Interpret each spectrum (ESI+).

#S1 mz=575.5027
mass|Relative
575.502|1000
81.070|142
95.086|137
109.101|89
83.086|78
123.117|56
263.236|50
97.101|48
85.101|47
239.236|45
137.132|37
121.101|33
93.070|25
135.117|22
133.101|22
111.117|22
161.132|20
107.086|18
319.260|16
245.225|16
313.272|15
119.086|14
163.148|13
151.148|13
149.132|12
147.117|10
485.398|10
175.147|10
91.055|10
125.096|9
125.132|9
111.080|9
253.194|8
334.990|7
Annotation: Ion C37H67O4+, likely [M+H-H2O]+ of C37H68O5; structure open. Observed at 7.3 min.
Fragment ions: 81.070 = C6H9+; 83.086 = C6H11+; 85.101 = C6H13+; 91.055 = C7H7+; 93.070 = C7H9+; 95.086 = C7H11+; 97.101 = C7H13+; 107.086 = C8H11+; 109.101 = C8H13+; 111.080 = C7H11O+; 111.117 = C8H15+; 119.086 = C9H11+; 121.101 = C9H13+; 123.117 = C9H15+; 125.096 = C8H13O+; 125.132 = C9H17+; 133.101 = C10H13+; 135.117 = C10H15+; 137.132 = C10H17+; 147.117 = C11H15+; 149.132 = C11H17+; 151.148 = C11H19+; 161.132 = C12H17+; 163.148 = C12H19+; 175.147 = C13H19+; 239.236 = C16H31O+; 245.225 = C18H29+; 253.194 = C19H25+; 263.236 = C18H31O+; 575.502 = precursor

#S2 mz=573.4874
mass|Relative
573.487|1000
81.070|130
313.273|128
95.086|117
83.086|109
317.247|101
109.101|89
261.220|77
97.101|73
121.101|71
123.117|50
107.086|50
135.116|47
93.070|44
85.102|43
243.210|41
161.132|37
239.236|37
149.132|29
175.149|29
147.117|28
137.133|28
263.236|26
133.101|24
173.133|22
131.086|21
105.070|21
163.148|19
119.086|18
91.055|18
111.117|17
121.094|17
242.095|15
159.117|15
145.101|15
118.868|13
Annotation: Tentative composition C37H65O4+. Observed at 7.4 min.
Fragment ions: 81.070 = C6H9+; 83.086 = C6H11+; 85.102 = C6H13+; 91.055 = C7H7+; 93.070 = C7H9+; 95.086 = C7H11+; 97.101 = C7H13+; 105.070 = C8H9+; 107.086 = C8H11+; 109.101 = C8H13+; 111.117 = C8H15+; 119.086 = C9H11+; 121.101 = C9H13+; 123.117 = C9H15+; 131.086 = C10H11+; 133.101 = C10H13+; 135.116 = C10H15+; 137.133 = C10H17+; 145.101 = C11H13+; 147.117 = C11H15+; 149.132 = C11H17+; 159.117 = C12H15+; 161.132 = C12H17+; 163.148 = C12H19+; 173.133 = C13H17+; 175.149 = C13H19+; 239.236 = C16H31O+; 261.220 = C18H29O+; 263.236 = C18H31O+; 313.273 = C19H37O3+; 317.247 = C21H33O2+; 573.487 = precursor

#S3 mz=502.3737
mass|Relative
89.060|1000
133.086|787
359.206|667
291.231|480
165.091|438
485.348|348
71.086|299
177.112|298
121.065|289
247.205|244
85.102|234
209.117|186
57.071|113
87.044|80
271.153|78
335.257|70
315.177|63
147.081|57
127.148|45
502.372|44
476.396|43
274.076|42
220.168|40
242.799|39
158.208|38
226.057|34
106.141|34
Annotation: [M+NH4]+ of C27H48O7; a weak lead is CCCCCCCCCc1ccc(OCCOCCOCCOCCOCCOCCO)cc1 or something close to it. Likely class: Benzene and substituted derivatives. Observed at 7.4 min.
Fragment ions: 57.071 = C4H9+; 71.086 = C5H11+; 85.102 = C6H13+; 87.044 = C4H7O2+; 121.065 = C8H9O+; 127.148 = C9H19+; 147.081 = C10H11O+; 165.091 = C10H13O2+; 209.117 = C12H17O3+; 247.205 = C17H27O+; 359.206 = C18H31O7+ (loss of C9H21N); 485.348 = C27H49O7+ (loss of NH3); 502.372 = precursor
Structure candidates for C27H48O7 [M+NH4]+, most likely first: CCCCCCC(C)(C)c1ccc(OCCOCCOCCOCCOCCOCCO)cc1, p=0.21; CCCCCCCCCc1ccc(OCCOCCOCCOCCOCCOCCO)cc1, p=0.14; none of these, p=0.65

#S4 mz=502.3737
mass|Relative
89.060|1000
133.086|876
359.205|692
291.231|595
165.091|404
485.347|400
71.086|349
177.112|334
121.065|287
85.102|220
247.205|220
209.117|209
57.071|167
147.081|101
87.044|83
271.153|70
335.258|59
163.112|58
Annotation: [M+NH4]+ of C27H48O7; a weak lead is CCCCCCCCCc1ccc(OCCOCCOCCOCCOCCOCCO)cc1 or something close to it. Observed at 7.4 min.
Fragment ions: 57.071 = C4H9+; 71.086 = C5H11+; 85.102 = C6H13+; 87.044 = C4H7O2+; 121.065 = C8H9O+; 147.081 = C10H11O+; 163.112 = C11H15O+; 165.091 = C10H13O2+; 209.117 = C12H17O3+; 271.153 = C14H23O5+; 359.205 = C18H31O7+ (loss of C9H21N); 485.347 = C27H49O7+ (loss of NH3)
Structure candidates for C27H48O7 [M+NH4]+, most likely first: CCCCCCC(C)(C)c1ccc(OCCOCCOCCOCCOCCOCCO)cc1, p=0.21; CCCCCCCCCc1ccc(OCCOCCOCCOCCOCCOCCO)cc1, p=0.14; none of these, p=0.65

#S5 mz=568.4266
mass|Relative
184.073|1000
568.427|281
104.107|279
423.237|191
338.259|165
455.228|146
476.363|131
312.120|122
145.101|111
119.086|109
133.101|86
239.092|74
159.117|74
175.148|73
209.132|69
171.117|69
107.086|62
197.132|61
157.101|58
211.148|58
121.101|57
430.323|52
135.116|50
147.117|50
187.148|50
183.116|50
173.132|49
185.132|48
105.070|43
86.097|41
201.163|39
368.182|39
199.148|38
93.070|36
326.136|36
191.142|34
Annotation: Small ions: 171.117 C13H15+, 159.117 C12H15+, 157.101 C12H13+, 147.117 C11H15+, 145.101 C11H13+, 135.116 C10H15+, 133.101 C10H13+, 121.101 C9H13+, 119.086 C9H11+, 107.086 C8H11+, 104.107 C5H14NO+. Observed at 7.4 min.

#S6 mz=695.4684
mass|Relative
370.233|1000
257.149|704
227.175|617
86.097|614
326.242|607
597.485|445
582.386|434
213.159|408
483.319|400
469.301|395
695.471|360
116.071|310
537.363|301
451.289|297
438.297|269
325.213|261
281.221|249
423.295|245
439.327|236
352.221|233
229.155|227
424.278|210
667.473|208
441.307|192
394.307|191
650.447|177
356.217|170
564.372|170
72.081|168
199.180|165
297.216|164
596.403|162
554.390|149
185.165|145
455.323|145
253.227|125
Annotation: Precursor loses CO to 667.473, CH3NO to 650.447. Small ions: 116.071 C5H10NO2+, 86.097 C5H12N+, 72.081 C4H10N+. Observed at 7.4 min.

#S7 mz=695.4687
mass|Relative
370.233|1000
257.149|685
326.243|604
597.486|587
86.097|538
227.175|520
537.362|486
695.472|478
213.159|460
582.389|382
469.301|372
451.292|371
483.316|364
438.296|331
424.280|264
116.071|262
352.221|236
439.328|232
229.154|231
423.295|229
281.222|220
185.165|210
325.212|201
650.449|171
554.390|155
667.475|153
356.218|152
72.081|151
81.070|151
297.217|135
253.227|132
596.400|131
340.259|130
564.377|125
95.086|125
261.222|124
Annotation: Precursor loses CO to 667.475, CH3NO to 650.449. Small ions: 116.071 C5H10NO2+, 95.086 C7H11+, 86.097 C5H12N+, 81.070 C6H9+, 72.081 C4H10N+. Observed at 7.5 min.

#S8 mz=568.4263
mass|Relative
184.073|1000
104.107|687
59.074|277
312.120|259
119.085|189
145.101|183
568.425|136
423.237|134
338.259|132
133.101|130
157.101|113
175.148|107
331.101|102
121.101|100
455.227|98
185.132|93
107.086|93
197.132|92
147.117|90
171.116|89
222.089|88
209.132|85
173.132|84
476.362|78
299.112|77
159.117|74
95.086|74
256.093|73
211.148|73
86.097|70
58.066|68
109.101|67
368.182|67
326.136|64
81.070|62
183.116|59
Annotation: Small ions: 173.132 C13H17+, 171.116 C13H15+, 159.117 C12H15+, 157.101 C12H13+, 147.117 C11H15+, 145.101 C11H13+, 133.101 C10H13+, 121.101 C9H13+, 119.085 C9H11+, 109.101 C8H13+, 107.086 C8H11+, 104.107 C5H14NO+, 95.086 C7H11+, 86.097 C5H12N+, 81.070 C6H9+, 58.066 C3H8N+. Observed at 7.5 min.

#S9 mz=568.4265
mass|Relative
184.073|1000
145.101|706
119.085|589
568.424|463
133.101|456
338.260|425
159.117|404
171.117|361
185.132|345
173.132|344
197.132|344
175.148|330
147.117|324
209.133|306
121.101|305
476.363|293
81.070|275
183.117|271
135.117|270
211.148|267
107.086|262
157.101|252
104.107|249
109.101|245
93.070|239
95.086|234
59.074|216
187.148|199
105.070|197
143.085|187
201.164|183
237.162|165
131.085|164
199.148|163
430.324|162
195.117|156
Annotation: Small ions: 173.132 C13H17+, 171.117 C13H15+, 159.117 C12H15+, 157.101 C12H13+, 147.117 C11H15+, 145.101 C11H13+, 143.085 C11H11+, 135.117 C10H15+, 133.101 C10H13+, 131.085 C10H11+, 121.101 C9H13+, 119.085 C9H11+, 109.101 C8H13+, 107.086 C8H11+, 105.070 C8H9+, 104.107 C5H14NO+, 95.086 C7H11+, 93.070 C7H9+, 81.070 C6H9+. Observed at 7.5 min.

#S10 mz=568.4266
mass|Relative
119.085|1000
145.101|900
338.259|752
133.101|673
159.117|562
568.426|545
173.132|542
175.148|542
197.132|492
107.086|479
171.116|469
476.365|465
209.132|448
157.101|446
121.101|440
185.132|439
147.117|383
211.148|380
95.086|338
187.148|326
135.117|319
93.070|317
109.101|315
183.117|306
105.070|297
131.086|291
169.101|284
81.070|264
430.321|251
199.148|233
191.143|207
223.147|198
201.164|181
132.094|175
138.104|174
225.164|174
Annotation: Tentative formulas, best first: C38H54N3O+ 0.15. Small ions: 173.132 C13H17+, 171.116 C13H15+, 169.101 C13H13+, 159.117 C12H15+, 157.101 C12H13+, 147.117 C11H15+, 145.101 C11H13+, 135.117 C10H15+, 133.101 C10H13+, 131.086 C10H11+, 121.101 C9H13+, 119.085 C9H11+, 109.101 C8H13+, 107.086 C8H11+, 105.070 C8H9+, 95.086 C7H11+, 93.070 C7H9+, 81.070 C6H9+. Observed at 7.5 min.

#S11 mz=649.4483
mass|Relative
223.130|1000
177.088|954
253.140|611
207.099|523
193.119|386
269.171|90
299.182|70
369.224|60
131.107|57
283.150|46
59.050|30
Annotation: Tentative composition C32H66NaO11+. This ion alone may not settle the call. Observed at 7.5 min.
Fragment ions: 131.107 = C7H15O2+; 269.171 = C13H26NaO4+; 299.182 = C14H28NaO5+

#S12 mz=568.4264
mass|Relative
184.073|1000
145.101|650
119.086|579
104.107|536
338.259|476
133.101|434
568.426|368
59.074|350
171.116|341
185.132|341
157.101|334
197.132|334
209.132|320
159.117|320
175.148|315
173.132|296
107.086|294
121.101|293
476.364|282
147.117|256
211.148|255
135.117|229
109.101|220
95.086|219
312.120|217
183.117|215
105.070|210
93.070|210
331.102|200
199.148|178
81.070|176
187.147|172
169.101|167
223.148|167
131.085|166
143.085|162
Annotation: Small ions: 173.132 C13H17+, 171.116 C13H15+, 169.101 C13H13+, 159.117 C12H15+, 157.101 C12H13+, 147.117 C11H15+, 145.101 C11H13+, 143.085 C11H11+, 135.117 C10H15+, 133.101 C10H13+, 131.085 C10H11+, 121.101 C9H13+, 119.086 C9H11+, 109.101 C8H13+, 107.086 C8H11+, 105.070 C8H9+, 104.107 C5H14NO+, 95.086 C7H11+, 93.070 C7H9+, 81.070 C6H9+. Observed at 7.5 min.

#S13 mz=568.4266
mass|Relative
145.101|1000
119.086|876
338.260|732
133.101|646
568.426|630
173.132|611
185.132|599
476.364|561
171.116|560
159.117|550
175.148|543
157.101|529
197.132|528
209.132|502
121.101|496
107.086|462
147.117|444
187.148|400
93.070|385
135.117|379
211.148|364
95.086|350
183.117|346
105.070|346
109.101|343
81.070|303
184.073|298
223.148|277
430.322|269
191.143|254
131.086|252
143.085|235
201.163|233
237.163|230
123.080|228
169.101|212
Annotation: Tentative formulas, best first: C38H54N3O+ 0.15. Small ions: 173.132 C13H17+, 171.116 C13H15+, 169.101 C13H13+, 159.117 C12H15+, 157.101 C12H13+, 147.117 C11H15+, 145.101 C11H13+, 143.085 C11H11+, 135.117 C10H15+, 133.101 C10H13+, 131.086 C10H11+, 121.101 C9H13+, 119.086 C9H11+, 109.101 C8H13+, 107.086 C8H11+, 105.070 C8H9+, 95.086 C7H11+, 93.070 C7H9+, 81.070 C6H9+. Observed at 7.6 min.

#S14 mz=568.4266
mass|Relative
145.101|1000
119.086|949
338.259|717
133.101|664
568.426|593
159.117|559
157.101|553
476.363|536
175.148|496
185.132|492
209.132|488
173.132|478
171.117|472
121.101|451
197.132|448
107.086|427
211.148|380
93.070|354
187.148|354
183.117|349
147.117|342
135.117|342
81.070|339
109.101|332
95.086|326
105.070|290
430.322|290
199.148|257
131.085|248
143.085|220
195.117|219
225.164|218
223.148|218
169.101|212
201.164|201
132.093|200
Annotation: Tentative formulas, best first: C38H54N3O+ 0.15. Small ions: 173.132 C13H17+, 171.117 C13H15+, 169.101 C13H13+, 159.117 C12H15+, 157.101 C12H13+, 147.117 C11H15+, 145.101 C11H13+, 143.085 C11H11+, 135.117 C10H15+, 133.101 C10H13+, 131.085 C10H11+, 121.101 C9H13+, 119.086 C9H11+, 109.101 C8H13+, 107.086 C8H11+, 105.070 C8H9+, 95.086 C7H11+, 93.070 C7H9+, 81.070 C6H9+. Observed at 7.6 min.

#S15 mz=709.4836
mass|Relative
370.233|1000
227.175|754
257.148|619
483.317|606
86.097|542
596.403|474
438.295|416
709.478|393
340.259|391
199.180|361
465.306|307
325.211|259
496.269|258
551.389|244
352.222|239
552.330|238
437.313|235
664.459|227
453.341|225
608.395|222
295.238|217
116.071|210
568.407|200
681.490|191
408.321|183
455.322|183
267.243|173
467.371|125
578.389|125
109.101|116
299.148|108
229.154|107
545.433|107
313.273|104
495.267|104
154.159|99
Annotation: Precursor loses CO to 681.490. Small ions: 154.159 C10H20N+, 116.071 C5H10NO2+, 109.101 C8H13+, 86.097 C5H12N+. Observed at 7.6 min.

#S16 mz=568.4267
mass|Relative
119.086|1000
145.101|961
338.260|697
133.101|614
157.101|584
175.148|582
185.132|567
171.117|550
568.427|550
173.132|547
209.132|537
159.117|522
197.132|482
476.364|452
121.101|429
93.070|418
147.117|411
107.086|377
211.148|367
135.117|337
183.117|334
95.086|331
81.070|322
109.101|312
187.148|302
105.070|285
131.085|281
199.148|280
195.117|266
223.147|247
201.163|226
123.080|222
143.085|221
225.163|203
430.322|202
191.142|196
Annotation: Tentative formulas, best first: C38H54N3O+ 0.15. Small ions: 173.132 C13H17+, 171.117 C13H15+, 159.117 C12H15+, 157.101 C12H13+, 147.117 C11H15+, 145.101 C11H13+, 143.085 C11H11+, 135.117 C10H15+, 133.101 C10H13+, 131.085 C10H11+, 121.101 C9H13+, 119.086 C9H11+, 109.101 C8H13+, 107.086 C8H11+, 105.070 C8H9+, 95.086 C7H11+, 93.070 C7H9+, 81.070 C6H9+. Observed at 7.6 min.

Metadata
Organism: Allium sativum
MS platform: Orbitrap Fusion
Run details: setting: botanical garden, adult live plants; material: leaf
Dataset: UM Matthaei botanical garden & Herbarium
Tags: Plant peptides
Repository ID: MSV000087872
